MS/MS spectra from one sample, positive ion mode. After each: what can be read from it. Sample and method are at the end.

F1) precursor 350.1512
MAJOR, >33%: [332.1361 [C20H18N3O2+],333.1436,350.1508]
MODERATE, 8-33%: [91.0535 [C7H7+],103.0450,105.0615,120.0615,121.0865,130.0672,132.0494,158.0669,169.0791,220.8326,260.1285,261.0959,265.1496,288.1011 [C19H14NO2+],295.1010,299.1043,304.1461,320.1201,322.0967,324.1670,331.0795,334.1512,334.2336,348.1434,348.2261]
-> Ion formula probably C20H20N3O3+. Estimated probability 0.59. Eluted at 691 s.

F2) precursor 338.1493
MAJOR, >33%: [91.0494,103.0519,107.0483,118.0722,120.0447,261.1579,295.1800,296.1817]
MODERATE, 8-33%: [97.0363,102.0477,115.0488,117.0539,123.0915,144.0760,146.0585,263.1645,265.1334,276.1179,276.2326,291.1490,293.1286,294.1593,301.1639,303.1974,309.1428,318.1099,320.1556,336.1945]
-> Fragments with one fitting formula: 123.0915 C7H11N2+, 117.0539 C5H9O3+, 115.0488 C4H7N2O2+. Eluted at 692 s.

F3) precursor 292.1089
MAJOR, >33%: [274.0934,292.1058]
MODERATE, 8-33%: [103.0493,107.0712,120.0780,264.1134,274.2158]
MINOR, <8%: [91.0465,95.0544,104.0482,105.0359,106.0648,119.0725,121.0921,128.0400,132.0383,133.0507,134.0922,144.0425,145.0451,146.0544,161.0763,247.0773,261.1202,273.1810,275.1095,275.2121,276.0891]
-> Ion formula probably C17H14N3O2+. A better scan would help confirm this. Eluted at 698 s.

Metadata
MS platform: micrOTOF-Q II
Study design: Marine bacteria isolated from Brazilian waters were grown in A1 liquid medium and extracted with ethyl acetate. The design compares different isolates against a medium-only control.
Preparation in this study: Cultivation in A1 liquid medium, ethyl acetate extraction, LC-MS on micrOTOF-Q II.
Method: micrOTOF-Q II
Extract: ethyl acetate
Run type: medium control
Material: bacterial culture extract
Medium: A1 liquid medium
Project: Marine Bacteria from Sao / Brazil
Keywords: Marine, Bacteria
